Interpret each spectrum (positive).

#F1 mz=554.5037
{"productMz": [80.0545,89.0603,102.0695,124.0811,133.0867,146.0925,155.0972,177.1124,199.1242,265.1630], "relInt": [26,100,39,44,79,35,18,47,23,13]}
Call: Low-mass fragments fit 133.0867 C6H13O3+, 89.0603 C4H9O2+. Observed at 257 s.

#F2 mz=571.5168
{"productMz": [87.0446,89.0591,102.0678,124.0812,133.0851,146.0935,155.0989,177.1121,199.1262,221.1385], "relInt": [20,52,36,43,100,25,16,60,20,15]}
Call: Low-mass fragments fit 89.0591 C4H9O2+, 87.0446 C4H7O2+. Observed at 258 s.

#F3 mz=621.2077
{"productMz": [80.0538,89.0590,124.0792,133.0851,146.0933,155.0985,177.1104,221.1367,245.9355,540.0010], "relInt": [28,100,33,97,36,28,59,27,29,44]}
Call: Low-mass fragments fit 89.0590 C4H9O2+. Observed at 261 s.

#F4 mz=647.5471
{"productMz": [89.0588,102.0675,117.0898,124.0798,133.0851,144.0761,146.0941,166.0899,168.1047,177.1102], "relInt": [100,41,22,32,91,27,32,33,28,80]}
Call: Low-mass fragments fit 144.0761 C5H10N3O2+, 89.0588 C4H9O2+. Observed at 261 s.

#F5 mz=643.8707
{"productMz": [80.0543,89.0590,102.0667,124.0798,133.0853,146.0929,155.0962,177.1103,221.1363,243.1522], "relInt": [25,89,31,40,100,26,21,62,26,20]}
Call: Low-mass fragments fit 89.0590 C4H9O2+. Observed at 261 s.

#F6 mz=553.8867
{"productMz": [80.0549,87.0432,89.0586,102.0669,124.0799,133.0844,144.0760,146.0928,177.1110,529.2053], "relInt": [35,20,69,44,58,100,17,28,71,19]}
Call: Low-mass fragments fit 144.0760 C5H10N3O2+, 87.0432 C4H7O2+. Observed at 261 s.

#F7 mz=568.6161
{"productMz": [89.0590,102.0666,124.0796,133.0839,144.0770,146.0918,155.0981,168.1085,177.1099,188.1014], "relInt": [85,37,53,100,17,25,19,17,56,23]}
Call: Low-mass fragments fit 146.0918 C5H12N3O2+, 89.0590 C4H9O2+. Observed at 262 s.

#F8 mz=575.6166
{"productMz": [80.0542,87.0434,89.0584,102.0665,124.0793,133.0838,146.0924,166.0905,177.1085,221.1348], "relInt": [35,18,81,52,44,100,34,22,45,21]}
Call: Low-mass fragments fit 87.0434 C4H7O2+. Observed at 263 s.

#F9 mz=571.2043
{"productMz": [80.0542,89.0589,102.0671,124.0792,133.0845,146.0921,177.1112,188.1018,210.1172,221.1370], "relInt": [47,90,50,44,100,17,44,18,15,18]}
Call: Low-mass fragments fit 146.0921 C5H12N3O2+, 89.0589 C4H9O2+. Observed at 263 s.

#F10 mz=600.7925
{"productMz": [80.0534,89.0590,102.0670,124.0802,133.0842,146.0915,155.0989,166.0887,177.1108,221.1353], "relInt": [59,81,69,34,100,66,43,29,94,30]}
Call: Low-mass fragments fit 146.0915 C5H12N3O2+, 89.0590 C4H9O2+. Observed at 265 s.

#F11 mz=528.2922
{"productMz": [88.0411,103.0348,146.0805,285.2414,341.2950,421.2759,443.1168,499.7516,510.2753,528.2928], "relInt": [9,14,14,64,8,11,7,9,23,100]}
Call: Low-mass fragments fit 146.0805 C6H12NO3+. Observed at 316 s.

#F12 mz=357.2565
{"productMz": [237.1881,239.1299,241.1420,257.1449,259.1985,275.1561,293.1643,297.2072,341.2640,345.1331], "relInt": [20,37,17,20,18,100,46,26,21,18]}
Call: Not annotated. Observed at 334 s.

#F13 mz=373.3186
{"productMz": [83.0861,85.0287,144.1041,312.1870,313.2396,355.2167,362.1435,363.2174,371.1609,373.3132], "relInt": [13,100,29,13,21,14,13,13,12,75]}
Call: Low-mass fragments fit 85.0287 C4H5O2+, 83.0861 C6H11+. Observed at 347 s.

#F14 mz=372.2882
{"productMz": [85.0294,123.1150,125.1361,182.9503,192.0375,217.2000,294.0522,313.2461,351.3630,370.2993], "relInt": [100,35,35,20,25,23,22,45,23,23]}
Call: Low-mass fragments fit 85.0294 C4H5O2+. Observed at 350 s.

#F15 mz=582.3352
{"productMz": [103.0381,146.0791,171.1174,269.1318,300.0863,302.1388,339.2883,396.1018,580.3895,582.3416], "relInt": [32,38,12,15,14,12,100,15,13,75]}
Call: Low-mass fragments fit 171.1174 C13H15+, 103.0381 C4H7O3+. Observed at 365 s.

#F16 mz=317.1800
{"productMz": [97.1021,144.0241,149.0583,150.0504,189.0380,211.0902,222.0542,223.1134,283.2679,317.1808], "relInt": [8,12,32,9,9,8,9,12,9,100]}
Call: Low-mass fragments fit 97.1021 C7H13+. Observed at 408 s.

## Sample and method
Source: Homo sapiens
Acquired on: impact
Study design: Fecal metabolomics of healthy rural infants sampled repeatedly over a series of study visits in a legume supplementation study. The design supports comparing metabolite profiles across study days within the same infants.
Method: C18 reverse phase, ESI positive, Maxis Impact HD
Extract: ethanol-water (9:1)
Clinical group: healthy
Time: day 24
Material: feces
Study: Malawi Legume Study
MassIVE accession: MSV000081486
